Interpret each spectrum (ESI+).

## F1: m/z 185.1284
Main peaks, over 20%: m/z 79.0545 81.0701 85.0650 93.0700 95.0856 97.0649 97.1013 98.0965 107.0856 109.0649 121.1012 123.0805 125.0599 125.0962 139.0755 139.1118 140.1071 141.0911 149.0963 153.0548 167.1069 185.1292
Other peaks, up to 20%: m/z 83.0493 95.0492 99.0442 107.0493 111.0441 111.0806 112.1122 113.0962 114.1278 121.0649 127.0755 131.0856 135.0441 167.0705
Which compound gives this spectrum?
Ion formula probably C9H17N2O2+. Estimated probability 0.82. RT 4.3 min.
Peak formulas, by exact mass: m/z 79.0545 C6H7+; m/z 81.0701 C6H9+; m/z 83.0493 C5H7O+; m/z 85.0650 C5H9O+; m/z 93.0700 C7H9+ (loss of C2H8N2O2); m/z 95.0492 C6H7O+ (loss of C3H10N2O); m/z 95.0856 C7H11+ (loss of C2H6N2O2); m/z 97.0649 C6H9O+ (loss of C3H8N2O); m/z 97.1013 C7H13+ (loss of C2H4N2O2); m/z 98.0965 C6H12N+ (loss of C3H5NO2); m/z 99.0442 C5H7O2+ (loss of C4H10N2); m/z 107.0493 C7H7O+ (loss of C2H10N2O); m/z 107.0856 C8H11+ (loss of CH6N2O2); m/z 109.0649 C7H9O+ (loss of C2H8N2O); m/z 111.0441 C6H7O2+ (loss of C3H10N2); m/z 111.0806 C7H11O+ (loss of C2H6N2O); m/z 112.1122 C7H14N+ (loss of C2H3NO2); m/z 113.0962 C7H13O+ (loss of C2H4N2O); m/z 114.1278 C7H16N+ (loss of C2HNO2); m/z 121.0649 C8H9O+ (loss of CH8N2O); m/z 123.0805 C8H11O+ (loss of CH6N2O); m/z 125.0599 C7H9O2+ (loss of C2H8N2); m/z 125.0962 C8H13O+ (loss of CH4N2O); m/z 127.0755 C7H11O2+ (loss of C2H6N2); m/z 139.0755 C8H11O2+ (loss of CH6N2); m/z 140.1071 C8H14NO+ (loss of CH3NO); m/z 141.0911 C8H13O2+ (loss of CH4N2); m/z 185.1292 C9H17N2O2+ (precursor)

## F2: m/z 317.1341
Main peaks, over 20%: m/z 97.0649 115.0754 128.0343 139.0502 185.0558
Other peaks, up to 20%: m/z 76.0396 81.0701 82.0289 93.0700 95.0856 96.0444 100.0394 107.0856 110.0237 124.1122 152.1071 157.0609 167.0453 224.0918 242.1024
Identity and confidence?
Neutral losses: C2H5NO2 to 242.1024. Candidate ion formulas, none certain: C13H21N2O7+ 0.60. The first would be C13H20N2O7 as [M+H]+. If C13H21N2O7+: main product ions: 242.1024 C11H16NO5+, 224.0918 C11H14NO4+, 185.0558 C7H9N2O4+, 167.0453 C7H7N2O3+, 157.0609 C6H9N2O3+, 152.1071 C9H14NO+, 139.0502 C6H7N2O2+, 128.0343 C5H6NO3+, 124.1122 C8H14N+, 115.0754 C6H11O2+, 110.0237 C5H4NO2+, 97.0649 C6H9O+, 96.0444 C5H6NO+, 82.0289 C4H4NO+. RT 4.9 min.

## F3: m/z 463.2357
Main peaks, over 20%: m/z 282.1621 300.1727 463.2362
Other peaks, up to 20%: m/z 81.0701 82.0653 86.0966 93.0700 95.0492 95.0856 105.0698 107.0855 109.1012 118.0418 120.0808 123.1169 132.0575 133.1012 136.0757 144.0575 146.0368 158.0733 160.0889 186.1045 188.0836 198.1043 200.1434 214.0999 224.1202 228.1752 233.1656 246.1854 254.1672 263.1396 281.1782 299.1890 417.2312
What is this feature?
Candidate ion formulas, none certain: C24H36N2O5P+ 0.65. The first would be C24H35N2O5P as [M+H]+. If C24H36N2O5P+: peaks explained: 300.1727 C15H27NO3P+, 246.1854 C16H24NO+, 123.1169 C9H15+, 120.0808 C8H10N+, 95.0856 C7H11+, 86.0966 C5H12N+, 81.0701 C6H9+. RT 5.0 min.

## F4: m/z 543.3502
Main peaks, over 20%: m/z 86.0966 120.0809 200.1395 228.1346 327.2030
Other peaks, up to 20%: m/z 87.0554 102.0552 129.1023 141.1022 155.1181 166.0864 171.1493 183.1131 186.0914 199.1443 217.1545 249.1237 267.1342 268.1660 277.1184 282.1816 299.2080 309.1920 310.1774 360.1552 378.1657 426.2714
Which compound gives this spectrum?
Likely formula C25H46N6O7 ([M+H]+, ion C25H47N6O7+). Estimated probability 0.72. RT 4.6 min.
Peak formulas, by exact mass: m/z 86.0966 C5H12N+; m/z 120.0809 C8H10N+; m/z 141.1022 C7H13N2O+; m/z 155.1181 C8H15N2O+; m/z 166.0864 C9H12NO2+; m/z 171.1493 C9H19N2O+; m/z 183.1131 C9H15N2O2+; m/z 186.0914 C12H12NO+; m/z 199.1443 C10H19N2O2+; m/z 200.1395 C9H18N3O2+; m/z 228.1346 C10H18N3O3+; m/z 249.1237 C13H17N2O3+; m/z 267.1342 C13H19N2O4+; m/z 268.1660 C13H22N3O3+; m/z 277.1184 C14H17N2O4+; m/z 299.2080 C14H27N4O3+; m/z 327.2030 C15H27N4O4+; m/z 426.2714 C20H36N5O5+

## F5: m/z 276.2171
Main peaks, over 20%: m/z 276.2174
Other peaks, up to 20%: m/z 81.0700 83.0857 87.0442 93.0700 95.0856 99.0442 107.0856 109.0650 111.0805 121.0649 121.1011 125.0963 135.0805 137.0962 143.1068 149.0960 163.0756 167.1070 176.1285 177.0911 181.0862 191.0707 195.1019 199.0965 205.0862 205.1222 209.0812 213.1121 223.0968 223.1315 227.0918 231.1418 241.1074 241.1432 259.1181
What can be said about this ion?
Ion formula probably C14H30NO4+. This ion alone may not settle the call. RT 4.5 min.

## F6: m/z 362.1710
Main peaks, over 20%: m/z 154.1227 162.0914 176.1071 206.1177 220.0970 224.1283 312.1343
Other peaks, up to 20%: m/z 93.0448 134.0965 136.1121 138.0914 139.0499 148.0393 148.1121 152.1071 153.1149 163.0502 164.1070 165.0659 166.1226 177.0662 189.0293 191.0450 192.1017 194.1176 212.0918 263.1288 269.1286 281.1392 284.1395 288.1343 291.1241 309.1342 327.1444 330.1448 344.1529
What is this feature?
Candidate ion formulas, none certain: C18H24N3O5+ 0.84. The first would be C18H23N3O5 as [M+H]+. If C18H24N3O5+: assigned ions: 330.1448 C17H20N3O4+, 312.1343 C17H18N3O3+, 288.1343 C15H18N3O3+, 284.1395 C16H18N3O2+, 281.1392 C15H21O5+, 269.1286 C16H17N2O2+, 263.1288 C15H19O4+, 224.1283 C12H18NO3+, 220.0970 C12H14NO3+, 212.0918 C10H14NO4+, 206.1177 C12H16NO2+, 194.1176 C11H16NO2+, 192.1017 C11H14NO2+, 191.0450 C9H7N2O3+, 189.0293 C9H5N2O3+, 177.0662 C9H9N2O2+, 176.1071 C11H14NO+, 166.1226 C10H16NO+, 165.0659 C8H9N2O2+, 164.1070 C10H14NO+, 163.0502 C8H7N2O2+, 162.0914 C10H12NO+, 154.1227 C9H16NO+, 152.1071 C9H14NO+, 148.1121 C10H14N+, 148.0393 C8H6NO2+, 139.0499 C6H7N2O2+, 138.0914 C8H12NO+, 136.1121 C9H14N+, 134.0965 C9H12N+, 93.0448 C5H5N2+. RT 4.8 min.

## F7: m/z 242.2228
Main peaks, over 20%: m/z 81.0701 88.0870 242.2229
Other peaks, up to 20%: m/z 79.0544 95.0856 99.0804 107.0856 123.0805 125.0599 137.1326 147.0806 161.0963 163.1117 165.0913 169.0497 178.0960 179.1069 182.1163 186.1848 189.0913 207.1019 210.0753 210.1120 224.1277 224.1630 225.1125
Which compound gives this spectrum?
Ion formula probably C13H28N3O+. Estimated probability 0.78. RT 4.6 min.
Peak formulas, by exact mass: m/z 79.0544 C6H7+; m/z 81.0701 C6H9+; m/z 88.0870 C3H10N3+; m/z 95.0856 C7H11+; m/z 137.1326 C10H17+; m/z 242.2229 C13H28N3O+ (precursor)

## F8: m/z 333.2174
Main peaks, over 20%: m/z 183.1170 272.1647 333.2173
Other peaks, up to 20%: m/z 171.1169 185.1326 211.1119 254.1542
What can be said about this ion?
Ion formula probably C19H29N2O3+. Estimated probability 0.60. RT 4.8 min.
Peak formulas, by exact mass: m/z 183.1170 C14H15+; m/z 254.1542 C17H20NO+ (loss of C2H9NO2); m/z 272.1647 C17H22NO2+ (loss of C2H7NO); m/z 333.2173 C19H29N2O3+ (precursor)

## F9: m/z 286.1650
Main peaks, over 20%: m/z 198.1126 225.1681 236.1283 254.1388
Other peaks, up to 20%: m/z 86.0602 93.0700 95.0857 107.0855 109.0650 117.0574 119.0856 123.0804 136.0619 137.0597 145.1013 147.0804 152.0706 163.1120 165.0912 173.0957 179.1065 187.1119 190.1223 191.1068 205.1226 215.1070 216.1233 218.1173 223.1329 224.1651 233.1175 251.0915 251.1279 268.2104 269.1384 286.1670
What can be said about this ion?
Likely formula C14H23NO5 ([M+H]+, ion C14H24NO5+). Estimated probability 0.84. RT 4.9 min.
Peak formulas, by exact mass: m/z 137.0597 C8H9O2+; m/z 147.0804 C10H11O+; m/z 152.0706 C8H10NO2+; m/z 187.1119 C13H15O+ (loss of CH9NO4); m/z 190.1223 C12H16NO+ (loss of C2H8O4); m/z 191.1068 C12H15O2+ (loss of C2H9NO3); m/z 198.1126 C10H16NO3+ (loss of C4H8O2); m/z 205.1226 C13H17O2+ (loss of CH7NO3); m/z 215.1070 C14H15O2+ (loss of H9NO3); m/z 216.1233 C10H18NO4+ (loss of C4H6O); m/z 218.1173 C13H16NO2+ (loss of CH8O3); m/z 223.1329 C13H19O3+ (loss of CH5NO2); m/z 224.1651 C13H22NO2+ (loss of CH2O3); m/z 233.1175 C14H17O3+ (loss of 2 H2O + NH3); m/z 236.1283 C13H18NO3+ (loss of CH6O2); m/z 251.1279 C14H19O4+ (loss of H2O + NH3); m/z 254.1388 C13H20NO4+ (loss of CH4O); m/z 269.1384 C14H21O5+ (loss of NH3); m/z 286.1670 C14H24NO5+ (precursor)

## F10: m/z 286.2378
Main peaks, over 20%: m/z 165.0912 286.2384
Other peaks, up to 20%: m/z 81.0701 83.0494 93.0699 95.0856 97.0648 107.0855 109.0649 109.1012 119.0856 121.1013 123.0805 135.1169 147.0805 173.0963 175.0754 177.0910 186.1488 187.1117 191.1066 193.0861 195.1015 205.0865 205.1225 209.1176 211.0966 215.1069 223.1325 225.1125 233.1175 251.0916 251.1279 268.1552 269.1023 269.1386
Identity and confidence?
Low-mass fragments fit 109.1012 C8H13+, 95.0856 C7H11+, 81.0701 C6H9+. RT 5.1 min.

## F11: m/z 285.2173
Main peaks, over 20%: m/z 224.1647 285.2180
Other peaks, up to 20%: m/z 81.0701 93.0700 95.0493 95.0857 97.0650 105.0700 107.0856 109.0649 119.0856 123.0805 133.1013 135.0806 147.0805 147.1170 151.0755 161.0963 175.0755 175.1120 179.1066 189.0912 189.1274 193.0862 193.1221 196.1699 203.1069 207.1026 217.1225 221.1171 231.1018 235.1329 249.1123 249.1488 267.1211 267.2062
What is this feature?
Ion formula probably C15H29N2O3+. The call may need more than this one scan. Estimated probability 0.62. RT 4.9 min.
Peak formulas, by exact mass: m/z 81.0701 C6H9+; m/z 93.0700 C7H9+; m/z 95.0493 C6H7O+; m/z 95.0857 C7H11+; m/z 97.0650 C6H9O+; m/z 105.0700 C8H9+; m/z 107.0856 C8H11+; m/z 109.0649 C7H9O+; m/z 119.0856 C9H11+; m/z 123.0805 C8H11O+; m/z 133.1013 C10H13+; m/z 135.0806 C9H11O+; m/z 147.0805 C10H11O+; m/z 147.1170 C11H15+; m/z 151.0755 C9H11O2+; m/z 175.1120 C12H15O+; m/z 189.1274 C13H17O+ (loss of C2H12N2O2); m/z 193.1221 C12H17O2+ (loss of C3H12N2O); m/z 196.1699 C12H22NO+ (loss of C3H7NO2); m/z 224.1647 C13H22NO2+ (loss of C2H7NO); m/z 267.2062 C15H27N2O2+ (loss of H2O); m/z 285.2180 C15H29N2O3+ (precursor)

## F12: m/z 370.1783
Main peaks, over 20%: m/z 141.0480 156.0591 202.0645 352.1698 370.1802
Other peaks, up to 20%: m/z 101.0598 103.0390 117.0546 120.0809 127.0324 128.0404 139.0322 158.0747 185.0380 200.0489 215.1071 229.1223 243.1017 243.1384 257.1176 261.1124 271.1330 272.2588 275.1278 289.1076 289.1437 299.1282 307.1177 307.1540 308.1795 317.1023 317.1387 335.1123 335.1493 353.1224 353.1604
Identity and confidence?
Low-mass fragments fit 120.0809 C8H10N+, 117.0546 C5H9O3+, 103.0390 C4H7O3+, 101.0598 C5H9O2+. RT 4.9 min.

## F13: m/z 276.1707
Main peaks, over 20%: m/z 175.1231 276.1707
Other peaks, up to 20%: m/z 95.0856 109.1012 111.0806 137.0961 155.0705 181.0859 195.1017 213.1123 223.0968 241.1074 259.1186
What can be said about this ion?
Ion formula probably C15H22N3O2+. Estimated probability 0.58. RT 4.4 min.
Peak formulas, by exact mass: m/z 137.0961 C9H13O+; m/z 175.1231 C11H15N2+; m/z 276.1707 C15H22N3O2+ (precursor)

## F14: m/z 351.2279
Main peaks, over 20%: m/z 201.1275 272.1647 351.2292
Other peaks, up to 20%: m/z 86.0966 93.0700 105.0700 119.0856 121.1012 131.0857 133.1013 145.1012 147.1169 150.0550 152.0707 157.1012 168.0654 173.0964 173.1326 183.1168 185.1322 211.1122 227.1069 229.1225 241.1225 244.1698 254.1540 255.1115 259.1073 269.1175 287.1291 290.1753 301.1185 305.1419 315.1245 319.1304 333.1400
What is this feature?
Low-mass fragments fit 173.1326 C13H17+, 168.0654 C8H10NO3+, 145.1012 C11H13+, 131.0857 C10H11+, 86.0966 C5H12N+. Candidate ion formulas, none certain: C19H31N2O4+ 0.37. RT 4.4 min.

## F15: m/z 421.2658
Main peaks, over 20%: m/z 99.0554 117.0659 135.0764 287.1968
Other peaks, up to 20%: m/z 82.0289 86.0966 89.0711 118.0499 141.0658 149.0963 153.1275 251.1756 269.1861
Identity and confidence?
Candidate ion formulas, none certain: C18H37N4O7+ 0.85. The first would be C18H36N4O7 as [M+H]+. If C18H37N4O7+: peaks explained: 287.1968 C14H27N2O4+, 269.1861 C14H25N2O3+, 149.0963 C10H13O+, 141.0658 C6H9N2O2+, 135.0764 C4H11N2O3+, 117.0659 C4H9N2O2+, 99.0554 C4H7N2O+, 89.0711 C3H9N2O+. RT 4.6 min.

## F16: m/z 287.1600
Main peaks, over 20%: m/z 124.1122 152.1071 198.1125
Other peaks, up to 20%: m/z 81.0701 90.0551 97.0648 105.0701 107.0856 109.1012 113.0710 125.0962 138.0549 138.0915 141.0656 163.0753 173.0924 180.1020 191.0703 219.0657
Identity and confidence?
Ion formula probably C13H23N2O5+. This ion alone may not settle the call. Estimated probability 0.66. RT 4.5 min.
Peak formulas, by exact mass: m/z 90.0551 C3H8NO2+; m/z 97.0648 C6H9O+; m/z 124.1122 C8H14N+; m/z 152.1071 C9H14NO+; m/z 173.0924 C7H13N2O3+; m/z 180.1020 C10H14NO2+; m/z 198.1125 C10H16NO3+ (loss of C3H7NO2)

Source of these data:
Source given for the study: environmental samples
Instrument: Q Exactive
Study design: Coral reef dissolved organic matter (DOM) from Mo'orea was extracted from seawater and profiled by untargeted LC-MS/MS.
Setting: coral reef, Mo'orea
Method: Q Exactive LC-MS/MS, PPL extract
Material: seawater DOM (PPL extract)
Project: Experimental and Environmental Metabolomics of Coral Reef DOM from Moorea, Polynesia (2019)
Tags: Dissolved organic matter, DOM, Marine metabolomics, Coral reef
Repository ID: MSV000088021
